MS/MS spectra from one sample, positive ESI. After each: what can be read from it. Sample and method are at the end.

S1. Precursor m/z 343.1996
86.0955 : 96 [C5H12N+]
87.0970 : 14
110.0706 : 24 [C5H8N3+]
118.0842 : 7
125.0710 : 9 [C6H9N2O+]
129.1005 : 12
136.0742 : 12
153.1039 : 6
155.0830 : 11 [C7H11N2O2+ loss of C8H16N2O3]
155.1143 : 8
171.1136 : 11 [C8H15N2O2+ loss of C7H12N2O3]
184.1147 : 7
185.0904 : 11
204.1332 : 7 [C8H18N3O3+ loss of C7H9NO2]
212.0967 : 10
213.0898 : 23 [C12H11N3O+•]
213.1270 : 7
217.1203 : 6 [C9H17N2O4+ loss of C6H10N2O]
228.1387 : 8
229.1262 : 18
229.1550 : 33 [C11H21N2O3+ loss of C4H6N2O2]
231.0944 : 6
238.1238 : 6
246.1465 : 11
252.1118 : 9
253.0965 : 7
267.1364 : 8 [C13H19N2O4+ loss of C2H8N2O]
306.1242 : 14
309.1451 : 14
318.6772 : 9
319.1665 : 7
324.1368 : 9
326.1731 : 11 [C15H24N3O5+ loss of NH3]
341.1766 : 10
341.6839 : 100
343.2032 : 42
Assignment: Tentative composition C15H27N4O5+. This scan alone may not settle the call. Eluted at 123 s.

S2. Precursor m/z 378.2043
86.0979 : 4
100.0754 : 5 [C5H10NO+]
114.0550 : 3
116.0706 : 35 [C5H10NO2+]
119.0489 : 8 [C8H7O+]
136.0761 : 100 [C8H10NO+]
137.0784 : 9
181.0985 : 8 [C9H13N2O2+ loss of C10H15NO3]
209.0968 : 4
217.1343 : 9 [C13H17N2O+ loss of C6H11NO4]
218.1181 : 9 [C13H16NO2+ loss of C6H12N2O3]
235.1456 : 7 [C13H19N2O2+ loss of C6H9NO3]
246.1146 : 15 [C14H16NO3+ loss of C5H12N2O2]
247.1171 : 3
263.1407 : 85 [C14H19N2O3+ loss of C5H9NO2]
264.1424 : 5
279.1354 : 43 [C14H19N2O4+ loss of C5H9NO]
280.1359 : 8
358.1413 : 5
378.2049 : 89
Assignment: [M+H]+ of C19H27N3O5; a weak lead is Val-Tyr-Pro, CC(C)C(N)C(=O)NC(Cc1ccc(O)cc1)C(=O)N1CCCC1C(=O)O or something close to it. Class: Carboxylic acids and derivatives. Eluted at 124 s.
Candidates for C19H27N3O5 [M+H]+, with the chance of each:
  Val-Tyr-Pro, CC(C)C(N)C(=O)NC(Cc1ccc(O)cc1)C(=O)N1CCCC1C(=O)O: 0.13
  NCCCCC(=O)NC(Cc1ccc(O)cc1)C(=O)N1CCCC1C(=O)O (in silico): 0.11
  Tyr-Val-Pro, CC(C)C(NC(=O)C(N)Cc1ccc(O)cc1)C(=O)N1CCCC1C(=O)O: 0.07
  not listed: 0.69

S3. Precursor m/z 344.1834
84.0802 : 7 [C5H10N+]
86.0961 : 26 [C5H12N+]
87.0552 : 5 [C3H7N2O+]
114.0552 : 5 [C5H8NO2+]
116.0727 : 13
120.0830 : 7
127.0845 : 8
129.1032 : 5 [C6H13N2O+]
133.1048 : 4
143.1170 : 5
155.1195 : 4
156.0823 : 5 [C11H10N+ loss of C4H16N2O6]
171.1148 : 6
185.0941 : 25 [C11H11N3+•]
186.0963 : 6
199.1828 : 5
200.1411 : 7
201.1584 : 5
211.1134 : 5
212.1096 : 8
213.0887 : 35 [C9H13N2O4+ loss of C6H13NO2]
213.1204 : 6
214.1469 : 4 [C14H18N2+•]
227.1792 : 9
228.1324 : 7
229.1202 : 7 [C10H17N2O4+ loss of C5H9NO2]
229.1580 : 20 [C14H19N3+•]
247.1306 : 6 [C10H19N2O5+ loss of C5H7NO]
309.1474 : 11 [C15H21N2O5+ loss of H2O + NH3]
325.1875 : 6
326.1482 : 5 [C15H22N2O6+•]
326.1858 : 4
327.1419 : 5
342.1868 : 30
342.6767 : 4
344.1830 : 100 [C15H26N3O6+ (precursor)]
Assignment: Tentative composition C15H26N3O6+. This scan alone may not settle the call. Eluted at 127 s.

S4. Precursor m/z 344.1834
86.0949 : 61
88.0414 : 9
110.0726 : 19
114.0566 : 12
116.0681 : 17
120.0642 : 8
127.0867 : 10 [C6H11N2O+]
129.0994 : 12
155.0819 : 20 [C7H11N2O2+ loss of C8H15NO4]
159.0945 : 14
167.0798 : 10
181.1039 : 15
183.1162 : 11 [C14H15+ loss of CH11N3O6]
183.1485 : 13 [C10H19N2O+ loss of C5H7NO5]
184.1096 : 9
185.0920 : 21 [C8H13N2O3+ loss of C7H13NO3]
189.1254 : 13 [C11H15N3+•]
201.1573 : 13
209.0951 : 8 [C13H11N3+•]
211.1111 : 10 [C13H13N3+•]
212.1047 : 35
213.0871 : 40 [C9H13N2O4+ loss of C6H13NO2]
214.1457 : 15 [C11H20NO3+ loss of C4H6N2O3]
215.1405 : 32 [C10H19N2O3+ loss of C5H7NO3]
227.1778 : 12
228.1367 : 22
229.1566 : 65 [C11H21N2O3+ loss of C4H5NO3]
247.1201 : 11 [C14H17NO3+•]
297.1957 : 9
324.1953 : 11
325.1992 : 15
326.1741 : 18 [C15H24N3O5+ loss of H2O]
327.1797 : 12 [C15H25N3O5+•]
328.2272 : 13
342.1841 : 33
344.1838 : 100 [C15H26N3O6+ (precursor)]
Assignment: Tentative composition C15H26N3O6+. Eluted at 128 s.
Candidates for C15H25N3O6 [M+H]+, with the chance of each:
  Asp-Pro-Ile, CCC(C)C(NC(=O)C1CCCN1C(=O)C(N)CC(=O)O)C(=O)O: 0.21
  Asp-Pro-Leu, CC(C)CC(NC(=O)C1CCCN1C(=O)C(N)CC(=O)O)C(=O)O: 0.06
  not listed: 0.73

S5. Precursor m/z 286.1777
84.0800 : 4 [C5H10N+]
84.0918 : 4
86.0949 : 14
110.0692 : 6
116.0689 : 29
120.0810 : 11 [C8H10N+ loss of C5H14N2O4]
121.0820 : 7
127.0862 : 34 [C6H11N2O+ loss of C7H13NO3]
129.1026 : 5 [C6H13N2O+ loss of C7H11NO3]
130.0853 : 9 [C6H12NO2+ loss of C7H12N2O2]
140.8649 : 4
142.1256 : 4
143.1169 : 10
147.1158 : 7
155.0817 : 46 [C7H11N2O2+ loss of C6H13NO2]
156.0816 : 9 [C11H10N+ loss of C2H14N2O4]
158.0979 : 5 [C11H12N+ loss of C2H12N2O4]
171.1129 : 11 [C8H15N2O2+ loss of C5H9NO2]
171.1479 : 5
173.0958 : 5 [C12H13O+ loss of CH11N3O3]
199.1428 : 4
201.1273 : 6 [C12H15N3+•]
204.1322 : 4
205.0989 : 4 [C11H13N2O2+ loss of C2H11NO2]
207.1154 : 22
229.1548 : 25 [C11H21N2O3+ loss of C2H3NO]
246.1818 : 6
257.1574 : 4
257.2519 : 8
258.1399 : 4
258.2575 : 4
267.0927 : 4
268.1657 : 8 [C13H22N3O3+ loss of H2O]
269.1532 : 6
275.2589 : 4
286.1771 : 100 [C13H24N3O4+ (precursor)]
Assignment: Ion C13H24N3O4+, likely [M+H]+ of C13H23N3O4; structure open. This scan alone may not settle the call. Eluted at 124 s.

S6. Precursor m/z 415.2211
84.0424 : 3
86.0955 : 5 [C5H12N+]
102.0513 : 2
116.0637 : 2
120.0859 : 2
127.0883 : 4
136.0781 : 3
141.0664 : 3 [C6H9N2O2+]
155.0833 : 23
159.0783 : 4 [C9H9N3+•]
187.0720 : 8 [C7H11N2O4+]
187.1068 : 7 [C8H15N2O3+]
197.1339 : 8 [C15H17+]
201.1312 : 3
203.1058 : 3
203.1354 : 2
213.0939 : 4
213.1633 : 3 [C16H21+]
215.1437 : 6 [C15H19O+]
229.1548 : 7 [C11H21N2O3+ loss of C7H10N2O4]
235.1048 : 3 [C7H15N4O5+ loss of C11H16O2]
243.1351 : 8 [C11H19N2O4+ loss of C7H12N2O3]
256.1314 : 6
284.1297 : 17 [C17H18NO3+ loss of CH13N3O4]
298.6761 : 5
300.1584 : 4
302.1363 : 5 [C12H20N3O6+ loss of C6H11NO]
316.1888 : 3
318.1685 : 4
384.2174 : 2
396.2212 : 3
397.2084 : 4 [C18H29N4O6+ loss of H2O]
412.7329 : 3
413.1924 : 3
413.2410 : 7
415.2207 : 100 [C18H31N4O7+ (precursor)]
Assignment: Ion C18H31N4O7+, likely [M+H]+ of C18H30N4O7; structure open. Class: Polypeptides. This scan alone may not settle the call. Eluted at 122 s.
Candidates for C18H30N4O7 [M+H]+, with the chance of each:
  CC(C)CC(NC(=O)C(CCC(=O)O)NC(=O)CNC(=O)C1CCCN1)C(=O)O (in silico): 0.06
  CCC(C)C(NC(=O)C(CCC(=O)O)NC(=O)CNC(=O)C1CCCN1)C(=O)O (in silico): 0.05
  not listed: 0.89

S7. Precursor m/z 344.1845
84.0810 : 13 [C5H10N+]
86.0943 : 23
102.0541 : 13 [C4H8NO2+]
110.0710 : 13 [C5H8N3+]
116.0717 : 20 [C5H10NO2+]
118.0879 : 15
120.0784 : 12
129.1017 : 16 [C6H13N2O+]
132.1014 : 11 [C6H14NO2+]
136.0746 : 10
147.1151 : 10
155.0819 : 11 [C7H11N2O2+ loss of C8H15NO4]
173.0927 : 17 [C7H13N2O3+ loss of C8H13NO3]
183.1144 : 14 [C9H15N2O2+ loss of C6H11NO4]
184.1101 : 13
185.0954 : 30
187.1087 : 14 [C8H15N2O3+ loss of C7H11NO3]
201.1225 : 22 [C9H17N2O3+ loss of C6H9NO3]
212.1039 : 12 [C9H14N3O3+ loss of C6H12O3]
213.0884 : 34 [C9H13N2O4+ loss of C6H13NO2]
215.1412 : 21 [C13H17N3+•]
217.1536 : 22 [C10H21N2O3+ loss of C5H5NO3]
227.0869 : 12
228.1367 : 13
229.1187 : 100 [C10H17N2O4+ loss of C5H9NO2]
229.1544 : 47 [C11H21N2O3+ loss of C4H5NO3]
230.1188 : 11 [C14H16NO2+ loss of CH10N2O4]
239.1404 : 13 [C12H19N2O3+ loss of C3H7NO3]
247.1150 : 15
267.1394 : 19
272.1719 : 10
309.1454 : 24 [C15H21N2O5+ loss of H2O + NH3]
325.1890 : 16
326.1726 : 20 [C15H24N3O5+ loss of H2O]
342.2007 : 23
344.1878 : 98
Assignment: Ion C15H26N3O6+, likely [M+H]+ of C15H25N3O6; structure open. This scan alone may not settle the call. Eluted at 122 s.

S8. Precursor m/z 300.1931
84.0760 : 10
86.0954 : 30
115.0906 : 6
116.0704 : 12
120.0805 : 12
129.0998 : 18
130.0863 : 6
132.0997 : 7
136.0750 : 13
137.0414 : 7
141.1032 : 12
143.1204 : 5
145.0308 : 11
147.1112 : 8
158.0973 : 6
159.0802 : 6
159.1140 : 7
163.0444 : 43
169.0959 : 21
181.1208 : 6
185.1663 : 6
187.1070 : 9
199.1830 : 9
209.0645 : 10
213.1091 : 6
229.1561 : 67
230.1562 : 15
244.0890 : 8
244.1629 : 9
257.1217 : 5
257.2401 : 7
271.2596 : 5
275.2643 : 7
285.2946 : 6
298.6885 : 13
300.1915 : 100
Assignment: Ion C14H26N3O4+, likely [M+H]+ of C14H25N3O4; structure open. Eluted at 121 s.

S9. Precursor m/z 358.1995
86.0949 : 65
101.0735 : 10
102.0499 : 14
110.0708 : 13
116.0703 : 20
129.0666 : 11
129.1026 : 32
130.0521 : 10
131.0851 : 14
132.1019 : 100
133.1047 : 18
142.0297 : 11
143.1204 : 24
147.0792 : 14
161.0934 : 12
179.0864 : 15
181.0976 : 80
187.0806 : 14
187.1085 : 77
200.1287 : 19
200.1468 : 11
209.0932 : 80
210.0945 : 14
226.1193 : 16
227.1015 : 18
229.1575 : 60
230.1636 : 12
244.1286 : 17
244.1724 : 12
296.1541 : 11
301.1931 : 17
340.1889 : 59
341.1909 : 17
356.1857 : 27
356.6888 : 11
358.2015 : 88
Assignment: Neutral losses: H2O to 340.1889, C5H7NO3 to 229.1575. Small ions: 116.0703 C5H10NO2+. Ranked ion formulas (unconfirmed): C16H28N3O6+ 0.29. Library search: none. Eluted at 122 s.

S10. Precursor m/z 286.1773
84.0430 : 4
84.0771 : 5
86.0945 : 18
99.9247 : 5
110.0685 : 7
116.0703 : 45 [C5H10NO2+ loss of C8H14N2O2]
117.0755 : 9
118.0895 : 6
120.0809 : 7 [C8H10N+ loss of C5H14N2O4]
127.0869 : 30 [C6H11N2O+ loss of C7H13NO3]
129.0989 : 5
130.0878 : 12
132.1050 : 7
143.1181 : 17 [C7H15N2O+ loss of C6H9NO3]
147.0942 : 5
147.1148 : 10
155.0828 : 38 [C7H11N2O2+ loss of C6H13NO2]
171.1179 : 8
171.1495 : 8 [C9H19N2O+ loss of C4H5NO3]
175.1186 : 6
177.1013 : 6 [C10H13N2O+ loss of C3H11NO3]
187.0955 : 4
201.1243 : 6 [C9H17N2O3+ loss of C4H7NO]
229.1581 : 21
230.1590 : 5
236.1379 : 5
239.1052 : 4
239.2349 : 4
244.1113 : 4
244.1646 : 7 [C11H22N3O3+ loss of C2H2O]
246.1842 : 4
257.2475 : 13
259.1030 : 4
270.1528 : 4
275.2591 : 8
286.1773 : 100 [C13H24N3O4+ (precursor)]
Assignment: Ion C13H24N3O4+, likely [M+H]+ of C13H23N3O4; structure open. Eluted at 125 s.
Candidates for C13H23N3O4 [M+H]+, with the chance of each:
  CC(C)CC(N)C(=O)NCC(=O)N1CCCC1C(=O)O: 0.10
  Gly-Leu-Pro, CC(C)CC(NC(=O)CN)C(=O)N1CCCC1C(=O)O: 0.08
  Gly-Ile-Pro, CCC(C)C(NC(=O)CN)C(=O)N1CCCC1C(=O)O: 0.07
  not listed: 0.75

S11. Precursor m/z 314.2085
86.0928 : 20
110.0716 : 10 [C5H8N3+]
116.0700 : 24 [C5H10NO2+ loss of C10H18N2O2]
120.0814 : 43 [C8H10N+ loss of C7H18N2O4]
121.0862 : 10
126.0563 : 7 [C6H8NO2+ loss of C9H20N2O2]
129.0666 : 10 [C5H9N2O2+ loss of C10H19NO2]
129.1035 : 7 [C6H13N2O+ loss of C9H15NO3]
130.0686 : 7
156.0759 : 8
157.0979 : 12 [C7H13N2O2+ loss of C8H15NO2]
159.0659 : 14 [C7H11O4+ loss of C8H17N3]
169.1353 : 31
170.1371 : 7
175.1207 : 8
176.0911 : 14 [C7H14NO4+ loss of C8H14N2]
185.0896 : 18
197.1305 : 42
199.1449 : 24 [C10H19N2O2+ loss of C5H9NO2]
199.1836 : 14
200.1383 : 9 [C9H18N3O2+ loss of C6H10O2]
215.1426 : 40 [C13H17N3+•]
216.1261 : 46 [C13H16N2O+•]
217.1545 : 7 [C10H21N2O3+ loss of C5H7NO]
227.1697 : 8
229.1554 : 24 [C11H21N2O3+ loss of C4H7NO]
230.1588 : 11
255.0906 : 7
266.2598 : 9
278.0382 : 7
289.1696 : 11
299.1118 : 9
306.6875 : 7
312.1936 : 10
312.3005 : 13
314.2070 : 100 [C15H28N3O4+ (precursor)]
Assignment: Tentative composition C15H28N3O4+. Eluted at 123 s.
Candidates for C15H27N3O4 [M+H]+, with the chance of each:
  Val-Pro-Val, CC(C)C(N)C(=O)N1CCCC1C(=O)NC(C(=O)O)C(C)C: 0.21
  Pro-Val-Val, CC(C)C(NC(=O)C(NC(=O)C1CCCN1)C(C)C)C(=O)O: 0.04
  not listed: 0.75

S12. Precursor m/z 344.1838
86.0962 : 47 [C5H12N+]
87.1012 : 6
110.0704 : 15 [C5H8N3+]
116.0704 : 8 [C5H10NO2+]
125.0718 : 9 [C6H9N2O+]
129.1019 : 4 [C6H13N2O+]
140.0708 : 4 [C7H10NO2+]
141.0698 : 4 [C11H9+]
147.1162 : 8 [C11H15+ loss of C4H11N3O6]
155.0866 : 5 [C12H11+ loss of C3H15N3O6]
167.0855 : 8 [C13H11+ loss of C2H15N3O6]
171.1179 : 7 [C13H15+ loss of C2H11N3O6]
184.0780 : 5
185.0934 : 30 [C8H13N2O3+ loss of C7H13NO3]
196.0662 : 5
207.0909 : 5 [C11H13NO3+•]
212.1004 : 5
213.0878 : 32 [C9H13N2O4+ loss of C6H13NO2]
217.1555 : 6 [C10H21N2O3+ loss of C5H5NO3]
221.0939 : 5
223.1449 : 4 [C12H19N2O2+ loss of C3H7NO4]
228.1386 : 5
229.1184 : 14 [C10H17N2O4+ loss of C5H9NO2]
229.1552 : 30 [C11H21N2O3+ loss of C4H5NO3]
247.1293 : 11 [C10H19N2O5+ loss of C5H7NO]
249.1002 : 7 [C13H15NO4+•]
297.1439 : 6 [C14H21N2O5+ loss of CH5NO]
309.1500 : 10
310.1499 : 5
319.6801 : 7
324.1334 : 7
325.1482 : 5
326.1775 : 13
341.6834 : 8
342.1812 : 35
344.1832 : 100 [C15H26N3O6+ (precursor)]
Assignment: Ion C15H26N3O6+, likely [M+H]+ of C15H25N3O6; structure open. This scan alone may not settle the call. Eluted at 124 s.
Candidates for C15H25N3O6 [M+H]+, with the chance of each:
  Asp-Pro-Ile, CCC(C)C(NC(=O)C1CCCN1C(=O)C(N)CC(=O)O)C(=O)O: 0.14
  Asp-Pro-Leu, CC(C)CC(NC(=O)C1CCCN1C(=O)C(N)CC(=O)O)C(=O)O: 0.04
  not listed: 0.82

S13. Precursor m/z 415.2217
84.0423 : 9
86.0955 : 6 [C5H12N+]
120.0819 : 9 [C8H10N+]
127.0886 : 8
136.0773 : 8
144.0778 : 6 [C5H10N3O2+]
155.0815 : 20 [C7H11N2O2+]
156.0820 : 6
157.1344 : 6 [C8H17N2O+]
158.0898 : 5
159.0809 : 6 [C11H11O+]
173.0928 : 7 [C7H13N2O3+]
183.1497 : 18 [C10H19N2O+]
186.0829 : 6
187.1095 : 17 [C8H15N2O3+]
196.0580 : 8
197.1304 : 6
209.0927 : 7 [C10H13N2O3+]
211.1491 : 7 [C16H19+]
212.1056 : 21
229.1567 : 36 [C11H21N2O3+ loss of C7H10N2O4]
243.1344 : 6 [C11H19N2O4+ loss of C7H12N2O3]
244.1311 : 7
284.1197 : 11
297.1942 : 16
299.1756 : 9 [C15H25NO5+•]
300.1513 : 6
300.1938 : 20
302.1310 : 10
309.1461 : 8 [C15H21N2O5+ loss of C3H10N2O2]
318.1703 : 6
325.1896 : 28
396.2208 : 7
413.1954 : 10
413.2321 : 10
415.2228 : 100 [C18H31N4O7+ (precursor)]
Assignment: Ion C18H31N4O7+, likely [M+H]+ of C18H30N4O7; structure open. Class: Polypeptides. This scan alone may not settle the call. Eluted at 124 s.

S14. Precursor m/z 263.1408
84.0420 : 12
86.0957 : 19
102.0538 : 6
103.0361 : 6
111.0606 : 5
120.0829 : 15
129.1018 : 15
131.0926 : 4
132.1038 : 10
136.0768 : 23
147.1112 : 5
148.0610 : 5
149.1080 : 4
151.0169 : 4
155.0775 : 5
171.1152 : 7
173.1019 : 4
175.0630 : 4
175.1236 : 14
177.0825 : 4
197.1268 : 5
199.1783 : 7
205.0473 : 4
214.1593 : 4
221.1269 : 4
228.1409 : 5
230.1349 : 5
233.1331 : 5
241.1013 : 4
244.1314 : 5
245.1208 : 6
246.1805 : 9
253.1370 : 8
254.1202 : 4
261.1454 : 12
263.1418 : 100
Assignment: Small ions: 136.0768 C8H10NO+, 86.0957 C5H12N+. Possible markers: 136.0768 (tyrosine immonium), 86.0957 (leucine or isoleucine immonium). Ranked ion formulas (unconfirmed): C14H19N2O3+ 0.15. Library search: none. Eluted at 121 s.

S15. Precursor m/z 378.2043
86.0959 : 3
100.0760 : 6 [C5H10NO+]
102.0545 : 3
116.0709 : 46 [C5H10NO2+]
119.0492 : 8 [C8H7O+]
129.1046 : 4
136.0763 : 86 [C8H10NO+]
137.0777 : 6
147.0444 : 4 [C9H7O2+]
150.0594 : 3
181.0947 : 4
185.0865 : 3
186.1243 : 4 [C8H16N3O2+ loss of C11H12O3]
209.0911 : 3
214.1234 : 3
217.1370 : 9
218.1192 : 7 [C13H16NO2+ loss of C6H12N2O3]
220.0976 : 5 [C12H14NO3+ loss of C7H14N2O2]
223.1551 : 3
229.1277 : 3
230.1170 : 3
235.1471 : 10 [C18H19+ loss of CH9N3O5]
239.0673 : 3
245.0932 : 3
245.1277 : 4 [C14H17N2O2+ loss of C5H11NO3]
246.1173 : 13 [C17H14N2+•]
247.1198 : 3
263.1406 : 78 [C14H19N2O3+ loss of C5H9NO2]
264.1432 : 6
279.1360 : 44 [C14H19N2O4+ loss of C5H9NO]
280.1379 : 11
295.1135 : 3
361.1778 : 5 [C19H25N2O5+ loss of NH3]
376.1937 : 12
378.2053 : 100 [C19H28N3O5+ (precursor)]
Assignment: [M+H]+ of C19H27N3O5; a weak lead is Val-Tyr-Pro, CC(C)C(N)C(=O)NC(Cc1ccc(O)cc1)C(=O)N1CCCC1C(=O)O or something close to it. Class: Carboxylic acids and derivatives. Eluted at 123 s.
Candidates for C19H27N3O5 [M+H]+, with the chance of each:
  Val-Tyr-Pro, CC(C)C(N)C(=O)NC(Cc1ccc(O)cc1)C(=O)N1CCCC1C(=O)O: 0.13
  NCCCCC(=O)NC(Cc1ccc(O)cc1)C(=O)N1CCCC1C(=O)O (in silico): 0.11
  Tyr-Val-Pro, CC(C)C(NC(=O)C(N)Cc1ccc(O)cc1)C(=O)N1CCCC1C(=O)O: 0.07
  not listed: 0.69

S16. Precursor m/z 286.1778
84.0437 : 4 [C4H6NO+]
84.0810 : 5 [C5H10N+]
86.0959 : 18 [C5H12N+]
87.0535 : 7
88.0591 : 4
116.0702 : 17 [C5H10NO2+ loss of C8H14N2O2]
120.0807 : 12 [C8H10N+ loss of C5H14N2O4]
127.0861 : 44 [C6H11N2O+ loss of C7H13NO3]
128.0909 : 5
129.1017 : 12 [C6H13N2O+ loss of C7H11NO3]
130.0876 : 12 [C6H12NO2+ loss of C7H12N2O2]
132.1035 : 4
143.1159 : 4
144.0831 : 5
145.0843 : 4
147.1108 : 15
155.0814 : 60 [C7H11N2O2+ loss of C6H13NO2]
156.0846 : 7
159.1141 : 6 [C7H15N2O2+ loss of C6H9NO2]
162.0925 : 4 [C10H12NO+ loss of C3H12N2O3]
167.0831 : 4 [C8H11N2O2+ loss of C5H13NO2]
171.1129 : 4 [C8H15N2O2+ loss of C5H9NO2]
173.0923 : 6 [C7H13N2O3+ loss of C6H11NO]
187.1052 : 7
201.1224 : 4 [C9H17N2O3+ loss of C4H7NO]
207.1147 : 20 [C11H15N2O2+ loss of C2H9NO2]
208.1190 : 8
215.1414 : 6
229.1593 : 18
235.1139 : 4
242.0448 : 5
257.2472 : 35
268.1687 : 8
275.2603 : 5
284.1630 : 7
286.1775 : 100 [C13H24N3O4+ (precursor)]
Assignment: Ion C13H24N3O4+, likely [M+H]+ of C13H23N3O4; structure open. This scan alone may not settle the call. Eluted at 123 s.
Candidates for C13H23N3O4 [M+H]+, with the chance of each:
  Gly-Leu-Pro, CC(C)CC(NC(=O)CN)C(=O)N1CCCC1C(=O)O: 0.07
  Gly-Ile-Pro, CCC(C)C(NC(=O)CN)C(=O)N1CCCC1C(=O)O: 0.05
  not listed: 0.88

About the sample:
Species: Mus musculus
MS platform: maXis
Study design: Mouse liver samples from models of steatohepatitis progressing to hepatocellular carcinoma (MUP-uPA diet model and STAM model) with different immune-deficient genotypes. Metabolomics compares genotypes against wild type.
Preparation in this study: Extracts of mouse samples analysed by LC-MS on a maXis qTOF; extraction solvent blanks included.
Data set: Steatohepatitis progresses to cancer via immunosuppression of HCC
